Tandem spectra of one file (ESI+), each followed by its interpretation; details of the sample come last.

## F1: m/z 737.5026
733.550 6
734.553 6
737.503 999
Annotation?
Tentative composition C36H74NaO13+. A better scan would help confirm this. Retention time: 6.4 min.

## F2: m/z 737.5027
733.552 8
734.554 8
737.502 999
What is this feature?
Tentative composition C36H74NaO13+. A better scan would help confirm this. Retention time: 6.4 min.

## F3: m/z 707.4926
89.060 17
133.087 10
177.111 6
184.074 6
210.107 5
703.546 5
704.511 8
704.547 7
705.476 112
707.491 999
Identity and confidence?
Tentative composition C46H69NaO2P+. A better scan would help confirm this. Retention time: 6.3 min.

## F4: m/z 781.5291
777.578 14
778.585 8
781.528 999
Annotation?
Tentative composition C38H78NaO14+. This ion alone may not settle the call. Retention time: 6.4 min.

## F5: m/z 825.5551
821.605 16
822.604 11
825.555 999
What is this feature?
Tentative composition C40H82NaO15+. This ion alone may not settle the call. Retention time: 6.4 min.

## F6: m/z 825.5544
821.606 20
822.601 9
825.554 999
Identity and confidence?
Tentative composition C40H82NaO15+. This ion alone may not settle the call. Retention time: 6.4 min.

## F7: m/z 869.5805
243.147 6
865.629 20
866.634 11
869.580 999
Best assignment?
Tentative composition C42H86NaO16+. This ion alone may not settle the call. Retention time: 6.3 min.

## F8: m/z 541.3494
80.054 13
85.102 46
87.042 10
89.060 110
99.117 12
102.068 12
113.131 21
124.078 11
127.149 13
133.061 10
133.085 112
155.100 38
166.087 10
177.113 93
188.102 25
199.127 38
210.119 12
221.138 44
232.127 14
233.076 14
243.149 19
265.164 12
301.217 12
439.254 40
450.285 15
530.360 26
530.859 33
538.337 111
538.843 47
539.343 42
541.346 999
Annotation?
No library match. Formula: undetermined. Neutral losses: C3H9NO2 to 450.285. By mass alone: 127.149 C9H19+, 99.117 C7H15+, 89.060 C4H9O2+, 85.102 C6H13+. Retention time: 6.3 min.

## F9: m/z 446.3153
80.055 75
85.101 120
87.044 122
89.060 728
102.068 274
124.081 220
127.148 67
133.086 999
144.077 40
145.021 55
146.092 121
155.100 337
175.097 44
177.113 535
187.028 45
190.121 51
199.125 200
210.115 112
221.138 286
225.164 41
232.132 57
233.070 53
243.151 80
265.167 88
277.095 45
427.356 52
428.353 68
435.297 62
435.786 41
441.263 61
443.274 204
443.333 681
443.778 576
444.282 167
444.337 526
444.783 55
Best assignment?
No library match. Formula: undetermined. By mass alone: 146.092 C5H12N3O2+, 133.086 C6H13O3+, 127.148 C9H19+, 89.060 C4H9O2+, 87.044 C4H7O2+, 85.101 C6H13+. Retention time: 6.3 min.

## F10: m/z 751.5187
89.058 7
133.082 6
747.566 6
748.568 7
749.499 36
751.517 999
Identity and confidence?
Tentative composition C43H77O6P2+. A better scan would help confirm this. Retention time: 6.3 min.

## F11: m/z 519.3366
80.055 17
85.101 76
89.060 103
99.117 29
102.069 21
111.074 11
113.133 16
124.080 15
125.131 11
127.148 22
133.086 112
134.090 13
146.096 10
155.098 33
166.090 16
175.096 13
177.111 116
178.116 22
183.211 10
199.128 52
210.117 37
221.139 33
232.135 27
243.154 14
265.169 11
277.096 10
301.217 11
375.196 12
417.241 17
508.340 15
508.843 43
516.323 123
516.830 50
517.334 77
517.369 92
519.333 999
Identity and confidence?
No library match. Formula: undetermined. By mass alone: 133.086 C6H13O3+, 127.148 C9H19+, 113.133 C8H17+, 99.117 C7H15+, 85.101 C6H13+. Retention time: 6.3 min.

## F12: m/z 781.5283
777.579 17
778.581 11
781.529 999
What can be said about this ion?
Tentative composition C38H78NaO14+. This ion alone may not settle the call. Retention time: 6.4 min.

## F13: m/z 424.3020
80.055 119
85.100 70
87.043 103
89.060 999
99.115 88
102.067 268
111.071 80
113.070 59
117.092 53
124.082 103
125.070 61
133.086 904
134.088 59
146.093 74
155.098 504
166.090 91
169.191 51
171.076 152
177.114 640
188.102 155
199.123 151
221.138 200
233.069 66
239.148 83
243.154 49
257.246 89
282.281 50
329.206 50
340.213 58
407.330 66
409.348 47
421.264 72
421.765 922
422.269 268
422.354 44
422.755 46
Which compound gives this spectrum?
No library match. Formula: undetermined. By mass alone: 171.076 C7H11N2O3+, 133.086 C6H13O3+, 113.070 C5H9N2O+, 89.060 C4H9O2+. Retention time: 6.4 min.

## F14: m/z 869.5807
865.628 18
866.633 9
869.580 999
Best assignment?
Tentative composition C42H86NaO16+. This ion alone may not settle the call. Retention time: 6.4 min.

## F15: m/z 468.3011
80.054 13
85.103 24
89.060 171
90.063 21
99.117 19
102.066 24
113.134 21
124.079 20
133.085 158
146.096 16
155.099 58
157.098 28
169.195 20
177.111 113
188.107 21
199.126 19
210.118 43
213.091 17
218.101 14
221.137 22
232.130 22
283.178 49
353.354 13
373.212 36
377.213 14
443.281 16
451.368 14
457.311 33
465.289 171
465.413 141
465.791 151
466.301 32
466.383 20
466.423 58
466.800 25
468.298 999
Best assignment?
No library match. Formula: undetermined. By mass alone: 169.195 C12H25+, 102.066 C3H8N3O+, 89.060 C4H9O2+. Retention time: 6.3 min.

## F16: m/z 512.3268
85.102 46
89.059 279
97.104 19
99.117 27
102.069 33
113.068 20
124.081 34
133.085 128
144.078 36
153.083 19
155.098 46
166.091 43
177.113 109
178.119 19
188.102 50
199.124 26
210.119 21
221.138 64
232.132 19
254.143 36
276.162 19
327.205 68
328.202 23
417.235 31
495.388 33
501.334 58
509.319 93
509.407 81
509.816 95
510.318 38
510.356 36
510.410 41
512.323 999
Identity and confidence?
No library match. Formula: undetermined. By mass alone: 99.117 C7H15+, 89.059 C4H9O2+, 85.102 C6H13+. Retention time: 6.3 min.
